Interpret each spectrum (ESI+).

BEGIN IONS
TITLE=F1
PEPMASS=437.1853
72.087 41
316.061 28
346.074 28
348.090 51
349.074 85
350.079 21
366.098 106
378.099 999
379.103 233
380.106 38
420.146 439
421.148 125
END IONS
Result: Candidate ion formulas, none certain: C23H25N4O5+ 0.25. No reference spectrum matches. Eluted at 4.0 min.

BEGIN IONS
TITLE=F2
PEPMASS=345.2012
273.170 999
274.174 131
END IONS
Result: Candidate ion formulas, none certain: C20H29N2OS+ 0.12. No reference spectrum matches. Eluted at 4.0 min.

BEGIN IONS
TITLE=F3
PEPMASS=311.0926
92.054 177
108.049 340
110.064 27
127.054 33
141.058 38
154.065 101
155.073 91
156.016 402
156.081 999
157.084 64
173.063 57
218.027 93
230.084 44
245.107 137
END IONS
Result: No confident formula. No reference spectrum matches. Eluted at 4.1 min.

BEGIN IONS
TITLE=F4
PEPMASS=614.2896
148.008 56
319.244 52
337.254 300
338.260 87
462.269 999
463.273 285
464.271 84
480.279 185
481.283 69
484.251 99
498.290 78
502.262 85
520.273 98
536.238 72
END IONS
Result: Likely formula C26H45NO10S2 ([M+NH4]+, ion C26H49N2O10S2+). The selected precursor is its M+1 isotope peak. Eluted at 4.2 min.

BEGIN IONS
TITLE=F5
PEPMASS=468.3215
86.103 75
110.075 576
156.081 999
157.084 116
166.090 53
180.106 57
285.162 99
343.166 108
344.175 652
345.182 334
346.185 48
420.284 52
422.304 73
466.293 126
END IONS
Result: Tentative composition C28H42N3O3+. This scan alone may not settle the call. Much of the strong signal is not assigned to this ion. Eluted at 4.2 min.

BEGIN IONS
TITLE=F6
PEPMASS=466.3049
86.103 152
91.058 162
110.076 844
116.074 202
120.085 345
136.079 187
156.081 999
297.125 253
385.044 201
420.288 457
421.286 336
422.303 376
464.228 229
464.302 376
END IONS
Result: Mass differences fit CH3NO to 421.286. No confident formula. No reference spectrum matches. Eluted at 4.4 min.

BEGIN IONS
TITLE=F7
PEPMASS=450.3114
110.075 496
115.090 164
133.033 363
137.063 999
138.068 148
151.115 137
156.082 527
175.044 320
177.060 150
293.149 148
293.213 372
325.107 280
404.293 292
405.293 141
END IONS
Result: Mass differences fit CH3NO to 405.293. No confident formula. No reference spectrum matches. Eluted at 4.5 min.

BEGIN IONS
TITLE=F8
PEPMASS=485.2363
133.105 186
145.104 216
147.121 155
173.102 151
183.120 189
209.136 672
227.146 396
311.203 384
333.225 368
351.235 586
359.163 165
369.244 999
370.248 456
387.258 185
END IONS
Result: Tentative composition C24H38O8P+. Much of the strong signal is not assigned to this ion. Eluted at 4.5 min.

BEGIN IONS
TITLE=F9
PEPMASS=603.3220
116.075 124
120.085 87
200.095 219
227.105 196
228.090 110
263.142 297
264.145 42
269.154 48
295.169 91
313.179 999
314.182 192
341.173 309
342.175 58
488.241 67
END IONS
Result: Likely formula C34H42N4O6 ([M+H]+, ion C34H43N4O6+). This scan alone may not settle the call. Eluted at 4.6 min.
Peaks: 227.105 C10H15N2O4+; 263.142 C14H19N2O3+; 269.154 C18H21O2+; 313.179 C15H25N2O5+; 341.173 C16H25N2O6+; 488.241 C32H30N3O2+ (loss of C2H13NO4)

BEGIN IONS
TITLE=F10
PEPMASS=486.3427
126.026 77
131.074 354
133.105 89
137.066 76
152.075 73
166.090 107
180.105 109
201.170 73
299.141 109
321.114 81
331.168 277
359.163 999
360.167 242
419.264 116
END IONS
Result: No confident formula. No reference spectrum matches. Eluted at 4.7 min.

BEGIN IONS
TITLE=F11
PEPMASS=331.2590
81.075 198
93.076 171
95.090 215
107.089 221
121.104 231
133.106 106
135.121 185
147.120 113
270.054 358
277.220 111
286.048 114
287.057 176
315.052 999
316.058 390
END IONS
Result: No confident formula. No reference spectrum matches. Eluted at 4.7 min.

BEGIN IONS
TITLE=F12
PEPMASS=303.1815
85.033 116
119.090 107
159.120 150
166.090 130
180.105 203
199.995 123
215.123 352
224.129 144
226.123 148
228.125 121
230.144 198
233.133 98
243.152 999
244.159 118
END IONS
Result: No confident formula. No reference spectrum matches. Eluted at 5.1 min.

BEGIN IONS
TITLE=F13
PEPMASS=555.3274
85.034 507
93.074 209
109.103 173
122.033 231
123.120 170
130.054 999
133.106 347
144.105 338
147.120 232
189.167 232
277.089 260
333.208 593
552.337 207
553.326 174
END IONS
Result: No confident formula. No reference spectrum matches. Eluted at 5.3 min.

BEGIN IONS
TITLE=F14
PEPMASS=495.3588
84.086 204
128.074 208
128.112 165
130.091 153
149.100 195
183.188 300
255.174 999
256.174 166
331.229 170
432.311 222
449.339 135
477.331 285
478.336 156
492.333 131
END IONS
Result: Mass differences fit NH3 to 478.336. No confident formula. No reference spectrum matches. Eluted at 5.5 min.

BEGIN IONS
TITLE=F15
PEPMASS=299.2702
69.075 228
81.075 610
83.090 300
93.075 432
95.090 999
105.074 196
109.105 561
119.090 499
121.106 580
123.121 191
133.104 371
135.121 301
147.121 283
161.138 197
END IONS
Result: Tentative composition C17H35N2O2+. The call may need more than this one scan. Much of the strong signal is not assigned to this ion. Eluted at 5.6 min.

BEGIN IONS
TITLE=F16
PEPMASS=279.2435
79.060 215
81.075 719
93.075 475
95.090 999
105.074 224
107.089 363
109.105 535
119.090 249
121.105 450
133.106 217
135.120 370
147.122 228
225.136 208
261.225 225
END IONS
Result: No confident formula. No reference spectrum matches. Eluted at 5.8 min.

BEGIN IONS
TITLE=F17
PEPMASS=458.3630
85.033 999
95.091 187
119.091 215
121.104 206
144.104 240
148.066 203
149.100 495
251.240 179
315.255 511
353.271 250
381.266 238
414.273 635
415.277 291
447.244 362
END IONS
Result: No confident formula. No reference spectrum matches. Eluted at 5.9 min.

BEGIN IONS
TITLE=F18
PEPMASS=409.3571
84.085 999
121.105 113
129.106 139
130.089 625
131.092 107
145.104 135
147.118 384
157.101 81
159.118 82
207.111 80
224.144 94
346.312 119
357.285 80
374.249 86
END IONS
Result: No confident formula. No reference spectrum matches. Eluted at 6.3 min.

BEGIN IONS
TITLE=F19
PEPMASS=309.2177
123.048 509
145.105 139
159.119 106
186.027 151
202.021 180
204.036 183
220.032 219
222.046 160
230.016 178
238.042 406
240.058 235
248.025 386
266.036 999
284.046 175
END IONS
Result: Reads as calcium adduct ion (CaC11H33N4O3+). Eluted at 6.3 min.

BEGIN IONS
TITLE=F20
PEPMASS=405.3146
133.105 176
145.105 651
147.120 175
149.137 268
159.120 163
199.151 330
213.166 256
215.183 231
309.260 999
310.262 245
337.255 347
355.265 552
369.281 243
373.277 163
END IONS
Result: Mass differences fit C5H8 to 337.255. No confident formula. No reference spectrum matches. Eluted at 6.8 min.

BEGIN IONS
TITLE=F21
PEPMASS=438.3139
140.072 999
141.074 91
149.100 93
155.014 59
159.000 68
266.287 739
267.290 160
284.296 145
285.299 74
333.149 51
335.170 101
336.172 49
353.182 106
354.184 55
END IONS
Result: Candidate ion formulas, none certain: C27H40N3O2+ 0.09. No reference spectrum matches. Eluted at 6.8 min.

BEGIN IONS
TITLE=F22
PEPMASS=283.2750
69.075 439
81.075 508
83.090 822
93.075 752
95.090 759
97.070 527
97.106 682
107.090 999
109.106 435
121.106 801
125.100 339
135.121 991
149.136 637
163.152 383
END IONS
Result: Tentative composition C17H35N2O+. The call may need more than this one scan. Much of the strong signal is not assigned to this ion. Eluted at 7.3 min.

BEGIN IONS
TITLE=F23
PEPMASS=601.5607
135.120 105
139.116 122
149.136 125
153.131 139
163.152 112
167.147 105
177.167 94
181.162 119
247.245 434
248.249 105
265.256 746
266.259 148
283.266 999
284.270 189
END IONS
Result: Candidate ion formulas, none certain: C40H73O3+ 0.48. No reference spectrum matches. Eluted at 7.3 min.

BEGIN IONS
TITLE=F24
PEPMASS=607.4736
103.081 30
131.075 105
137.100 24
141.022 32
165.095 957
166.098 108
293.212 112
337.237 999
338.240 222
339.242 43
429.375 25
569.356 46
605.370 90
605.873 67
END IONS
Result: Tentative composition C38H64NaO4+. This ion alone may not settle the call. Eluted at 7.5 min.

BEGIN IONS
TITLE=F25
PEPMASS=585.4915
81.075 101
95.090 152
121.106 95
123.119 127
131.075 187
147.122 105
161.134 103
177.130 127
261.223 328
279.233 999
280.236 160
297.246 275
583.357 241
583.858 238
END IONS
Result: No confident formula. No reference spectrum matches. Eluted at 7.5 min.

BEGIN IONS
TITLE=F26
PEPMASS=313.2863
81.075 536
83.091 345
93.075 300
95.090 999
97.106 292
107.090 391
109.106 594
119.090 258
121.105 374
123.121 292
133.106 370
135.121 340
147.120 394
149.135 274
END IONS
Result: Tentative composition C18H37N2O2+. This scan alone may not settle the call. Much of the strong signal is not assigned to this ion. Eluted at 7.7 min.

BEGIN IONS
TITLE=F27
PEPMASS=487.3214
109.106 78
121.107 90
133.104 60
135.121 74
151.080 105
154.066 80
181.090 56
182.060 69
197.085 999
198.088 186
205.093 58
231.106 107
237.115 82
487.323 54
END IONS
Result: Candidate ion formulas, none certain: C25H47N2O5S+ 0.14. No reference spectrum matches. Eluted at 8.0 min.

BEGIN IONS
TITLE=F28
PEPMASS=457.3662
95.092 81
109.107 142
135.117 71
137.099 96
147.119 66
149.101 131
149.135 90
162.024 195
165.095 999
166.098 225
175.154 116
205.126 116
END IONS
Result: Tentative composition C30H49O3+. This scan alone may not settle the call. Eluted at 8.1 min.

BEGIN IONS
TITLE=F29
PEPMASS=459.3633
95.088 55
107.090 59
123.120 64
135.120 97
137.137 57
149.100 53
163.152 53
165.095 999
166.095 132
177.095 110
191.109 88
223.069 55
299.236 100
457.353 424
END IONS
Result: Candidate ion formulas, none certain: C25H51N2O3S+ 0.24. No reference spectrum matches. Eluted at 8.2 min.

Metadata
Organism: Mus musculus
Instrument: impact
Extract: 50% methanol
Treatment: Trypanosoma cruzi infection (CL+Luc)
Health: Chagas disease (infected)
Infection phase: post
Material: feces
Time: day 64 post-infection
Latitude and longitude as deposited: 32.84 N, 117.26 W
Method: LC-MS C18 positive ESI, maXis Impact
